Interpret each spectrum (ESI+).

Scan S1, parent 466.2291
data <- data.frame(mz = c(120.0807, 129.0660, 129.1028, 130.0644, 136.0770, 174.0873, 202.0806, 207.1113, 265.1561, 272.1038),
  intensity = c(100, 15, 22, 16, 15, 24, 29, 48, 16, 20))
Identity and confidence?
C21H32N5O7+; most likely C21H31N5O7 as [M+H]+. No structure assigned. Eluted at 3.3 min.
Peaks:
- 272.1038 C16H16O4+•
- 265.1561 C17H19N3+•
- 207.1113 C9H13N5O+•
- 174.0873 C6H12N3O3+
- 130.0644 C9H8N+
- 129.1028 C6H13N2O+
- 129.0660 C5H9N2O2+
- 120.0807 C8H10N+
Ranked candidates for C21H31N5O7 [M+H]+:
- CC(C)C(NC(=O)C(Cc1ccccc1)NC(=O)C(CO)NC(=O)C(N)CC(N)=O)C(=O)O (in silico) 0.15
- not listed 0.85

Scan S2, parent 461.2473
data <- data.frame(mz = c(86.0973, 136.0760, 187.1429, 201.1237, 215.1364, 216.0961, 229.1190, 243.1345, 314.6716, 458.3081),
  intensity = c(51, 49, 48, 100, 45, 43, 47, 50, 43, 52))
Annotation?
Unassigned. Eluted at 3.3 min.

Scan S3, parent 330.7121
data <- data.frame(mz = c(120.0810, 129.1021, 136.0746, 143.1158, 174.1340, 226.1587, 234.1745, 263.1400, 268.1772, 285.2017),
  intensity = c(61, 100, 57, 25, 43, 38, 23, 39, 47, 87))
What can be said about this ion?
Small ions: 129.1021 C6H13N2O+, 120.0810 C8H10N+. Possible markers: 120.0810 (phenylalanine immonium). Eluted at 3.3 min.

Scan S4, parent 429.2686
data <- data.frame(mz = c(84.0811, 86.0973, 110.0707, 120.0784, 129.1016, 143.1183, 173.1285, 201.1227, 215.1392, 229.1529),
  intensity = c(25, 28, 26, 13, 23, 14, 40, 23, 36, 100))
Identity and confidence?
C20H37N4O6+; most likely C20H36N4O6 as [M+H]+. No structure assigned. Eluted at 3.3 min.
Peaks:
- 215.1392 C10H19N2O3+
- 201.1227 C9H17N2O3+
- 173.1285 C8H17N2O2+
- 143.1183 C7H15N2O+
- 129.1016 C6H13N2O+
- 110.0707 C5H8N3+
- 84.0811 C5H10N+

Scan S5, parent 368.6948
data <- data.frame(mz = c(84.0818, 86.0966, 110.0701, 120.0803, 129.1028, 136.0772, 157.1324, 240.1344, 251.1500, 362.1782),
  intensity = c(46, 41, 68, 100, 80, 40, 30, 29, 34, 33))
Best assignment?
Small ions: 120.0803 C8H10N+, 86.0966 C5H12N+. Possible markers: 120.0803 (phenylalanine immonium), 86.0966 (leucine or isoleucine immonium). Eluted at 3.3 min.

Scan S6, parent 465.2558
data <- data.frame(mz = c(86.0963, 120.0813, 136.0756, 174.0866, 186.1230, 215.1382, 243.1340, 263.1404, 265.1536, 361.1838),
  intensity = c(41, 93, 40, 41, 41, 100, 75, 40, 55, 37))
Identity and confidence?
Small ions: 174.0866 C6H12N3O3+, 136.0756 C8H10NO+, 86.0963 C5H12N+. Possible markers: 136.0756 (tyrosine immonium), 86.0963 (leucine or isoleucine immonium). Eluted at 3.3 min.

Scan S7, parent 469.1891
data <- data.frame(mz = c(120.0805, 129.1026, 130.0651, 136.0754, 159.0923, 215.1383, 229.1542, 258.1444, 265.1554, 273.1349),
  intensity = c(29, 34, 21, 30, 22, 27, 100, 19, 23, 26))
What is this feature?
Small ions: 136.0754 C8H10NO+, 130.0651 C9H8N+, 120.0805 C8H10N+. Possible markers: 136.0754 (tyrosine immonium), 130.0651 (indole methylene), 120.0805 (phenylalanine immonium). Eluted at 3.3 min.

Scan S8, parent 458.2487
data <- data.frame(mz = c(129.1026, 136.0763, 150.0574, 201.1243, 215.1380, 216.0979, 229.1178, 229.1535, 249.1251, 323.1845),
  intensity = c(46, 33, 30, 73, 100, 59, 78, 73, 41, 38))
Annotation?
No confident match or formula. Eluted at 3.3 min.

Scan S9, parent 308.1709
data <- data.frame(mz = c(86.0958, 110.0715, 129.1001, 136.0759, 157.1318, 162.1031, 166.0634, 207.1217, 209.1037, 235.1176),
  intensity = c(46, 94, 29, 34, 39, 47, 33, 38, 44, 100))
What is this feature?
Small ions: 86.0958 C5H12N+. Possible markers: 86.0958 (leucine or isoleucine immonium). Eluted at 3.3 min.

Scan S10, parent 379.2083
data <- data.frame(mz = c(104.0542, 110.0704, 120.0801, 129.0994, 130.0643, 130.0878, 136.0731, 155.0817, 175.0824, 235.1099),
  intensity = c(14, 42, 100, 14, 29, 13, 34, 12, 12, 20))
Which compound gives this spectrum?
Tentative formulas, best first: C17H27N6O4+ 0.09. Small ions: 155.0817 C7H11N2O2+, 130.0643 C9H8N+, 120.0801 C8H10N+, 110.0704 C5H8N3+. Possible markers: 130.0643 (indole methylene), 120.0801 (phenylalanine immonium), 110.0704 (histidine immonium). Eluted at 3.3 min.

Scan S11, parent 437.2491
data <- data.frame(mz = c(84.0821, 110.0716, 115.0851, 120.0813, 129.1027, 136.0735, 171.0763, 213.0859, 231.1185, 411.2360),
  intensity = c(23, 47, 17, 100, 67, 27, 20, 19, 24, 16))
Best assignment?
Small ions: 171.0763 C7H11N2O3+. Eluted at 3.3 min.

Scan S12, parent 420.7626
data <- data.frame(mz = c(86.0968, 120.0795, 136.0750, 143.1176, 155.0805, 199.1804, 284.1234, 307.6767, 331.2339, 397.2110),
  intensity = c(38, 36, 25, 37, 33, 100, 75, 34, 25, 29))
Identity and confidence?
Small ions: 143.1176 C7H15N2O+, 136.0750 C8H10NO+, 86.0968 C5H12N+. Possible markers: 136.0750 (tyrosine immonium), 86.0968 (leucine or isoleucine immonium). Eluted at 3.3 min.

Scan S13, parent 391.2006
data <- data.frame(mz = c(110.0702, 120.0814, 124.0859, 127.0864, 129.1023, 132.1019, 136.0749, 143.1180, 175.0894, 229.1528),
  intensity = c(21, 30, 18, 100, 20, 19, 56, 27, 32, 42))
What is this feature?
Small ions: 143.1180 C7H15N2O+, 132.1019 C6H14NO2+, 129.1023 C6H13N2O+, 127.0864 C6H11N2O+. Eluted at 3.3 min.

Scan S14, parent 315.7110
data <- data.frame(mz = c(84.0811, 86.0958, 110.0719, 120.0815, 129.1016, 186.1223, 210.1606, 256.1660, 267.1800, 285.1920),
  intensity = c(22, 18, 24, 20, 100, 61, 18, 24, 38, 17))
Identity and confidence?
Small ions: 86.0958 C5H12N+, 84.0811 C5H10N+. Possible markers: 86.0958 (leucine or isoleucine immonium), 84.0811 (lysine or pipecolate immonium). Eluted at 3.3 min.

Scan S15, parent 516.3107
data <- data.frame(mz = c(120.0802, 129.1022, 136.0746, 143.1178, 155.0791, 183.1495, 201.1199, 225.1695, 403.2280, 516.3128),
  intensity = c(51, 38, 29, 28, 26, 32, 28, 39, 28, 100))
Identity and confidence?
Small ions: 143.1178 C7H15N2O+, 129.1022 C6H13N2O+, 120.0802 C8H10N+. Possible markers: 120.0802 (phenylalanine immonium). Eluted at 3.4 min.

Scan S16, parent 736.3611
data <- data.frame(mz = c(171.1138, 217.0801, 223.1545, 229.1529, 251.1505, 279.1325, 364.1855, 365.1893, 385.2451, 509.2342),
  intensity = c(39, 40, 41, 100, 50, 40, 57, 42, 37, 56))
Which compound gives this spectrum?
No confident match or formula. Eluted at 3.4 min.

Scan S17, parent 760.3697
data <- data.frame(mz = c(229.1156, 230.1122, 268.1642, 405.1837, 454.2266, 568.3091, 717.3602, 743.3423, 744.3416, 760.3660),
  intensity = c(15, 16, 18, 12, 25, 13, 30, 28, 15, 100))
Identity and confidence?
Mass differences fit NH3 to 743.3423. Eluted at 3.4 min.

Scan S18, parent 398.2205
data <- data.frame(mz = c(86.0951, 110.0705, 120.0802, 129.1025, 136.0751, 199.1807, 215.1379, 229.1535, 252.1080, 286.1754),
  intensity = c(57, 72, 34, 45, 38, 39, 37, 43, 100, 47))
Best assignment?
Small ions: 136.0751 C8H10NO+, 129.1025 C6H13N2O+, 120.0802 C8H10N+, 110.0705 C5H8N3+. Possible markers: 136.0751 (tyrosine immonium), 120.0802 (phenylalanine immonium), 110.0705 (histidine immonium). Eluted at 3.4 min.

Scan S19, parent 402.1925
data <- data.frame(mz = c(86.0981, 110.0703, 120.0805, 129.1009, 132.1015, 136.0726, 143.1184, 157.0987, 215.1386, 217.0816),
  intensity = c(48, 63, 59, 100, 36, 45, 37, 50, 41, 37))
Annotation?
Small ions: 132.1015 C6H14NO2+, 120.0805 C8H10N+. Possible markers: 120.0805 (phenylalanine immonium). Eluted at 3.4 min.

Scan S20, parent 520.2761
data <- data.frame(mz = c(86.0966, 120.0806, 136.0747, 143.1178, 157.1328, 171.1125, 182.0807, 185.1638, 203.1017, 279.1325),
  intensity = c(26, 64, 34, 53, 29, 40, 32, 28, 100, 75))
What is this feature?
Best ion formula, uncertain: C25H38N5O7+. A better scan would help confirm this. Eluted at 3.4 min.
Peaks:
- 279.1325 C14H19N2O4+
- 203.1017 C8H15N2O4+
- 185.1638 C10H21N2O+
- 182.0807 C9H12NO3+
- 171.1125 C8H15N2O2+
- 157.1328 C8H17N2O+
- 143.1178 C7H15N2O+
- 136.0747 C8H10NO+
- 120.0806 C8H10N+
- 86.0966 C5H12N+

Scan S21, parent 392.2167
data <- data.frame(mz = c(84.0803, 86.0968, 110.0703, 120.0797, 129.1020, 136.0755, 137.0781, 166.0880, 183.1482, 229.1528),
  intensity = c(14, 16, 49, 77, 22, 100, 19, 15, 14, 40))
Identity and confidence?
Best ion formula, uncertain: C20H30N3O5+. A better scan would help confirm this. Eluted at 3.4 min.
Peaks:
- 183.1482 C10H19N2O+
- 136.0755 C8H10NO+
- 129.1020 C6H13N2O+
- 120.0797 C8H10N+
- 110.0703 C5H8N3+
- 86.0968 C5H12N+
- 84.0803 C5H10N+

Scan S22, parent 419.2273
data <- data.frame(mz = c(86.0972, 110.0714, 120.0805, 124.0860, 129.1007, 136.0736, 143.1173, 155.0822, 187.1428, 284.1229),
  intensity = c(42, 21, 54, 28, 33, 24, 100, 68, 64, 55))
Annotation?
Small ions: 143.1173 C7H15N2O+, 124.0860 C6H10N3+, 120.0805 C8H10N+. Possible markers: 120.0805 (phenylalanine immonium). Eluted at 3.4 min.

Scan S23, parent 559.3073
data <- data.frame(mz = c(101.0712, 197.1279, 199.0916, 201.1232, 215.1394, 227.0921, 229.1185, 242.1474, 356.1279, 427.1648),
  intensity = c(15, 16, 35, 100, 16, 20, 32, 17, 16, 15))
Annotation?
Best ion formula, uncertain: C24H43N6O9+. A better scan would help confirm this. Eluted at 3.4 min.
Peaks:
- 242.1474 C9H18N6O2+•
- 227.0921 C12H11N4O+
- 215.1394 C10H19N2O3+
- 201.1232 C9H17N2O3+
- 199.0916 C5H15N2O6+
- 197.1279 C10H17N2O2+
- 101.0712 C4H9N2O+

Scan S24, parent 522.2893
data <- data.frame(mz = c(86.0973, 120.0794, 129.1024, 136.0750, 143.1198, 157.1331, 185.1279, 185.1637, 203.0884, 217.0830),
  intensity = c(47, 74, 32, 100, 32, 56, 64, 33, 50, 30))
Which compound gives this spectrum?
Small ions: 157.1331 C8H17N2O+, 129.1024 C6H13N2O+. Eluted at 3.4 min.

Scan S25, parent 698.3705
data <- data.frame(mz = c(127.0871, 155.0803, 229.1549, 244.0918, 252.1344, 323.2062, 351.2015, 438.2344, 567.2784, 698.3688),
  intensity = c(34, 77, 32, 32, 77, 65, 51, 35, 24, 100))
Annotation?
C31H52N7O11+; most likely C31H51N7O11 as [M+H]+. No structure assigned. Eluted at 3.4 min.
Peaks:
- 698.3688 C31H52N7O11+ precursor
- 438.2344 C20H32N5O6+
- 252.1344 C12H18N3O3+
- 244.0918 C9H14N3O5+
- 229.1549 C11H21N2O3+
- 155.0803 C7H11N2O2+
- 127.0871 C6H11N2O+

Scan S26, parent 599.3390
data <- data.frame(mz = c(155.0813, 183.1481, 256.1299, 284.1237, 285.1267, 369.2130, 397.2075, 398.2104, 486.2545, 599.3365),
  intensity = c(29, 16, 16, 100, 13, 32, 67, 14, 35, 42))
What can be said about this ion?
C27H47N6O9+; most likely C27H46N6O9 as [M+H]+. No structure assigned. Eluted at 3.4 min.
Peaks:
- 599.3365 C27H47N6O9+ precursor
- 486.2545 C21H36N5O8+
- 397.2075 C18H29N4O6+
- 369.2130 C17H29N4O5+
- 284.1237 C12H18N3O5+
- 256.1299 C13H20O5+•
- 183.1481 C10H19N2O+
- 155.0813 C7H11N2O2+

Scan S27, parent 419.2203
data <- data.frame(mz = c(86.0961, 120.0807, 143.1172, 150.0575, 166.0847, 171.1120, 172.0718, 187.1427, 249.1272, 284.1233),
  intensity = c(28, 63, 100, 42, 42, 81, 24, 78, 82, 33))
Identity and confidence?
Small ions: 143.1172 C7H15N2O+, 120.0807 C8H10N+, 86.0961 C5H12N+. Possible markers: 120.0807 (phenylalanine immonium), 86.0961 (leucine or isoleucine immonium). Eluted at 3.4 min.

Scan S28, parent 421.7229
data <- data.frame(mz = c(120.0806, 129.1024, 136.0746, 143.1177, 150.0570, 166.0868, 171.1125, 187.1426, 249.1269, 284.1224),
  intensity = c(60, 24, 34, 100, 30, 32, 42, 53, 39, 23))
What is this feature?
Small ions: 171.1125 C8H15N2O2+, 143.1177 C7H15N2O+, 129.1024 C6H13N2O+, 120.0806 C8H10N+. Possible markers: 120.0806 (phenylalanine immonium). Eluted at 3.4 min.

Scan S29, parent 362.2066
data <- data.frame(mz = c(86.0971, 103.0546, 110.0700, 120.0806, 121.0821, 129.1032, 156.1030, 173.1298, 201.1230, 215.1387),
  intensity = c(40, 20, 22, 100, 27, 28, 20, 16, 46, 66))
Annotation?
C19H28N3O4+; most likely C19H27N3O4 as [M+H]+. No structure assigned. Eluted at 3.5 min.
Peaks:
- 215.1387 C10H19N2O3+
- 201.1230 C9H17N2O3+
- 120.0806 C8H10N+
- 110.0700 C5H8N3+
- 103.0546 C8H7+
- 86.0971 C5H12N+
Ranked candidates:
- Phe-Pro-Val, CC(C)C(NC(=O)C1CCCN1C(=O)C(N)Cc1ccccc1)C(=O)O as [M+H]+ 0.31
- Phe-Ile-Thr, CCC(C)C(NC(=O)C(N)Cc1ccccc1)C(=O)NC(C(=O)O)C(C)O as [M+H-H2O]+ 0.04
- not listed 0.65

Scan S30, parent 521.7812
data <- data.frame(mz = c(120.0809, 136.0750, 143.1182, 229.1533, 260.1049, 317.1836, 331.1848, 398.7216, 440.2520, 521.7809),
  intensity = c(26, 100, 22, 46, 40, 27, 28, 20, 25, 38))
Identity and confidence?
Small ions: 143.1182 C7H15N2O+, 136.0750 C8H10NO+, 120.0809 C8H10N+. Possible markers: 136.0750 (tyrosine immonium), 120.0809 (phenylalanine immonium). Eluted at 3.5 min.

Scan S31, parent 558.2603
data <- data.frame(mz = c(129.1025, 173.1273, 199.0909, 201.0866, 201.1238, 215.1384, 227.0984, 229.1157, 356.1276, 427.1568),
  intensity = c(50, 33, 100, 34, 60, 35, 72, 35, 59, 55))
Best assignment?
Small ions: 129.1025 C6H13N2O+. Eluted at 3.5 min.

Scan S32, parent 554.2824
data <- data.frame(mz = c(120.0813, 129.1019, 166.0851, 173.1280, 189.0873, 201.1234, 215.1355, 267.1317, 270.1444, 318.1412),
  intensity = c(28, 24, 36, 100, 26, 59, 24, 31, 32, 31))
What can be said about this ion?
C25H40N5O9+; most likely C25H39N5O9 as [M+H]+. No structure assigned. Eluted at 3.5 min.
Peaks:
- 270.1444 C12H20N3O4+
- 267.1317 C11H17N5O3+•
- 201.1234 C9H17N2O3+
- 189.0873 C7H13N2O4+
- 173.1280 C8H17N2O2+
- 166.0851 C9H12NO2+
- 129.1019 C6H13N2O+
- 120.0813 C8H10N+

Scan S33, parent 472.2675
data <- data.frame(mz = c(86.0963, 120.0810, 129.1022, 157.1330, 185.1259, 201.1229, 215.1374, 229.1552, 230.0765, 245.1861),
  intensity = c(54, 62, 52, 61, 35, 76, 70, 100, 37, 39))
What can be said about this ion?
Small ions: 157.1330 C8H17N2O+, 129.1022 C6H13N2O+, 120.0810 C8H10N+, 86.0963 C5H12N+. Possible markers: 120.0810 (phenylalanine immonium), 86.0963 (leucine or isoleucine immonium). Eluted at 3.5 min.

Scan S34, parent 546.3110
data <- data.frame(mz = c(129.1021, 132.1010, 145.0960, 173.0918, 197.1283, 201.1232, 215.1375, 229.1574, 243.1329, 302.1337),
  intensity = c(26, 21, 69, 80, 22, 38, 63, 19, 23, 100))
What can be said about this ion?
Best ion formula, uncertain: C24H44N5O9+. Eluted at 3.5 min.
Peaks:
- 302.1337 C12H20N3O6+
- 243.1329 C11H19N2O4+
- 229.1574 C16H21O+
- 215.1375 C10H19N2O3+
- 201.1232 C9H17N2O3+
- 197.1283 C10H17N2O2+
- 173.0918 C7H13N2O3+
- 145.0960 C6H13N2O2+
- 132.1010 C6H14NO2+
- 129.1021 C6H13N2O+

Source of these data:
Sample origin: Homo sapiens
MS platform: maXis
Preparation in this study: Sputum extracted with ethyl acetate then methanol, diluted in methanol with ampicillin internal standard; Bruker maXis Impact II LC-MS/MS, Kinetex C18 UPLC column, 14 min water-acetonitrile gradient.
Clinical group: cystic fibrosis
Extract: ethyl acetate and methanol
Method: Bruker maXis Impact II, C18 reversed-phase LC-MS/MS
Material: sputum
Data set: Longitudinal CF Sputum Samples
